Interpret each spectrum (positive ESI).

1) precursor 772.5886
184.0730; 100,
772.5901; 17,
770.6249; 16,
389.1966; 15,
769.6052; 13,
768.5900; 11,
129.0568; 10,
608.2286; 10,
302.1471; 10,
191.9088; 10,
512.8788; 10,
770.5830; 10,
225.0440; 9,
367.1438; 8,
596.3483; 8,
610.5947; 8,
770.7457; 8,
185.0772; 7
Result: Tentative composition C43H83NO8P+. Class: Glycerophospholipids. Confidence 0.74. It comes off at 8.6 min.
Peak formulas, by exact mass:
- m/z 129.0568 C6H9O3+
- m/z 184.0730 C5H15NO4P+
- m/z 610.5947 C42H76NO+ (loss of CH7O7P)
- m/z 772.5901 C43H83NO8P+ (precursor)

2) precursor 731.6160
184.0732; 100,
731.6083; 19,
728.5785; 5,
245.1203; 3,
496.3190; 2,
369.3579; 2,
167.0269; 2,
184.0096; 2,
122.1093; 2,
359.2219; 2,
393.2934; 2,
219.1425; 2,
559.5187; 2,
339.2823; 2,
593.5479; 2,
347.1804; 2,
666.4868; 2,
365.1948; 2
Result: Tentative composition C41H84N2O6P+. Class: Sphingolipids. A better scan would help confirm this. Confidence 0.88. It comes off at 8.6 min.
Peak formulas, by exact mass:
- m/z 184.0732 C5H15NO4P+
- m/z 731.6083 C41H84N2O6P+ (precursor)

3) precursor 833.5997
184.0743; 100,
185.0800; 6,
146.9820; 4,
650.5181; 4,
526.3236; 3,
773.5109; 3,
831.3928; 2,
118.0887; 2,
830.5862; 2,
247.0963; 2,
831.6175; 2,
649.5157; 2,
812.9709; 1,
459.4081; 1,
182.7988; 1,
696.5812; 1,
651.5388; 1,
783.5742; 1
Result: Likely the lipid PC 40:7 (C48H82NO8P, [M+H]+). What was isolated is the M+1 isotope of that ion. Confidence 0.73. It comes off at 8.6 min.

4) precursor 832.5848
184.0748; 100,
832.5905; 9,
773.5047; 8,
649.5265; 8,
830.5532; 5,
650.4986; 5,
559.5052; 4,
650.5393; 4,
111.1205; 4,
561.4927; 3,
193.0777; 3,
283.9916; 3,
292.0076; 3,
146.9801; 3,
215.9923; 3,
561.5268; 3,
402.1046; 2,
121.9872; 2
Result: C48H83NO8P+; most likely C48H82NO8P as [M+H]+. No structure assigned. Class: Glycerophospholipids. A better scan would help confirm this. Confidence 0.89. It comes off at 8.6 min.

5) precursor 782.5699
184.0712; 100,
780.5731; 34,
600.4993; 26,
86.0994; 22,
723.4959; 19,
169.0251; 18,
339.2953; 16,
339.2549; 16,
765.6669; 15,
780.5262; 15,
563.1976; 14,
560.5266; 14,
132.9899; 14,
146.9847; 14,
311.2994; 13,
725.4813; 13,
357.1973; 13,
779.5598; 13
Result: Tentative composition C44H81NO8P+. It comes off at 9.2 min.

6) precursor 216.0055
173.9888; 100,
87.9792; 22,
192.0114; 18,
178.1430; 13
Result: Likely inorganic or metal-containing ion. A better scan would help confirm this. Confidence 0.74. It comes off at 9.8 min.

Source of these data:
Species: Homo sapiens
MS platform: maXis
Study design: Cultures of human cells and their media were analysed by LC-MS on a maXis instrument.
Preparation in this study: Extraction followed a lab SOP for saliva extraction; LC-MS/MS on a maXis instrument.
Material: cell culture
Method: maXis
Title: Human cell cultures
Accession: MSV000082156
